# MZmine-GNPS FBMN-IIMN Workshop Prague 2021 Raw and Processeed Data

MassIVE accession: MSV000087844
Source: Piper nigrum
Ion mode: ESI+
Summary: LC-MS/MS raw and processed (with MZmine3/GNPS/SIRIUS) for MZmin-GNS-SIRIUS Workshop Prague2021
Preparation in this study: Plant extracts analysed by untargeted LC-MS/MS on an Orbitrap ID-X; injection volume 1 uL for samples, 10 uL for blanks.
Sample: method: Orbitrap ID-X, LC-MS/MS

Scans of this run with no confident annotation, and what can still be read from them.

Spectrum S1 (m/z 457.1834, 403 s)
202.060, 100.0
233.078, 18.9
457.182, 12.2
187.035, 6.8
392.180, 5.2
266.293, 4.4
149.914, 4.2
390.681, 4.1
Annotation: Ion formula probably C23H30NaO8+. Another ion of the same compound would help confirm this. Confidence 0.52.
Fragment ions: 187.035 C9H8NaO3+ | 202.060 C10H11NaO3+• | 233.078 C11H14NaO4+ | 457.182 C23H30NaO8+ precursor

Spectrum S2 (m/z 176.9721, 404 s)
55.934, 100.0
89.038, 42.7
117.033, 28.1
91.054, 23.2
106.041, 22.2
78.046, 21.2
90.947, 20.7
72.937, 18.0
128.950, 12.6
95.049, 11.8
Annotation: Likely inorganic or metal-containing ion. Confidence 0.80.

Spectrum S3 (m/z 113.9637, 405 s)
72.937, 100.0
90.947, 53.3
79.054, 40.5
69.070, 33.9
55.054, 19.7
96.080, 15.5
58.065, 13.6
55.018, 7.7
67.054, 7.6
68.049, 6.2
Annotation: Reads as iron adduct ion (FeC2H4NO+). Confidence 0.97.

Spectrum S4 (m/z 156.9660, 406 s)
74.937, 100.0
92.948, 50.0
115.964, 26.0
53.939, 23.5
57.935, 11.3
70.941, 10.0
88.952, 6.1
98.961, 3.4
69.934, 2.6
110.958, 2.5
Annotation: Likely inorganic or metal-containing ion. Confidence 0.80.

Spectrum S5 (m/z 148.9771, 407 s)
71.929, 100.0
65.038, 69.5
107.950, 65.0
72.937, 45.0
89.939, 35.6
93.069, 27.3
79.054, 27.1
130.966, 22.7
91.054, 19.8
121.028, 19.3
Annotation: Likely inorganic or metal-containing ion. Confidence 0.80.

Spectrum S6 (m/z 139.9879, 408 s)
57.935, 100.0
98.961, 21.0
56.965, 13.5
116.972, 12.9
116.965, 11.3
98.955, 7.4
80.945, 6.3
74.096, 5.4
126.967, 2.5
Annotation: Likely inorganic or metal-containing ion. Confidence 0.80.

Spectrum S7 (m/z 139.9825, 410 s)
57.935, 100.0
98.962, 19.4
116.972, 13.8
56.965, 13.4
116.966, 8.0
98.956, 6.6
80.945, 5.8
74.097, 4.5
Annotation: Likely inorganic or metal-containing ion. Confidence 0.80.

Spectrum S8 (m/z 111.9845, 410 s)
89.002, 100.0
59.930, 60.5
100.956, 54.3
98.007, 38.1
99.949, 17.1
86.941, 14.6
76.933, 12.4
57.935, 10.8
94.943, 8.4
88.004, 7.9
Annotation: Likely inorganic or metal-containing ion. Confidence 0.80.

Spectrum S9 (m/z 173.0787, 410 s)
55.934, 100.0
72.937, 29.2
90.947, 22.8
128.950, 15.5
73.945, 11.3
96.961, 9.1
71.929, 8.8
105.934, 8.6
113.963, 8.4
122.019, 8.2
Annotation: Likely inorganic or metal-containing ion. Confidence 0.80.

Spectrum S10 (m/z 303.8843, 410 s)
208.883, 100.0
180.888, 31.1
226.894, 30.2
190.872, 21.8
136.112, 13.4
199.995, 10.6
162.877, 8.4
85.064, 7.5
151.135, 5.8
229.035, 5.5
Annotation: Likely inorganic or metal-containing ion. Confidence 0.80.

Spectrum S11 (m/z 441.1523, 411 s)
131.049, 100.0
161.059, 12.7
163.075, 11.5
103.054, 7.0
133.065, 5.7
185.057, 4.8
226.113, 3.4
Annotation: Likely formula C22H26O8 ([M+Na]+, ion C22H26NaO8+). Confidence 0.81.
Fragment ions: 103.054 C8H7+ | 131.049 C9H7O+ | 133.065 C9H9O+ | 161.059 C10H9O2+ | 163.075 C10H11O2+ | 185.057 C10H10NaO2+

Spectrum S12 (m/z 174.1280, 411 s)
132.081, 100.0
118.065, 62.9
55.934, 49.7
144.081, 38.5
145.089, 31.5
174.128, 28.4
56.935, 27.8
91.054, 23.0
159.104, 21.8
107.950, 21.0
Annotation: Likely formula C12H15N ([M+H]+, ion C12H16N+). Confidence 0.80.
Structure candidates for C12H15N [M+H]+, most likely first: 2,2,4-Trimethyl-1,2-dihydroquinoline, CC1=CC(C)(C)Nc2ccccc21, p=0.46 | 2,2,3-trimethyl-1H-quinoline, CC1=Cc2ccccc2NC1(C)C, p=0.06 | other, p=0.48
Fragment ions: 91.054 C7H7+ loss of C5H9N | 118.065 C8H8N+ loss of C4H8 | 132.081 C9H10N+ loss of C3H6 | 144.081 C10H10N+ loss of C2H6 | 145.089 C10H11N+• | 159.104 C11H13N+• | 174.128 C12H16N+ precursor

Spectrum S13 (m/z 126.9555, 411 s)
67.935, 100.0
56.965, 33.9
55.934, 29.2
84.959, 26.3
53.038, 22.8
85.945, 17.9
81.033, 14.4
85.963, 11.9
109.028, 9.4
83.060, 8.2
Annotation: Likely inorganic or metal-containing ion. Confidence 0.80.

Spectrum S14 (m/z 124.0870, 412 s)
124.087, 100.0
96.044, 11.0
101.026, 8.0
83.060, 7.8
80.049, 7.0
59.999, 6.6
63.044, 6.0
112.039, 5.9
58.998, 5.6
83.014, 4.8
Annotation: Ion formula C6H10N3+; adduct and structure open. A better scan would help confirm this.

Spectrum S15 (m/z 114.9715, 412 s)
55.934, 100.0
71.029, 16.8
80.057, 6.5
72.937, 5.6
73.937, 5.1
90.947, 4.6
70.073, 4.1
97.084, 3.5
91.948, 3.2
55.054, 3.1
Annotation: Reads as iron adduct ion (FeC2H5NO+). Confidence 0.97.
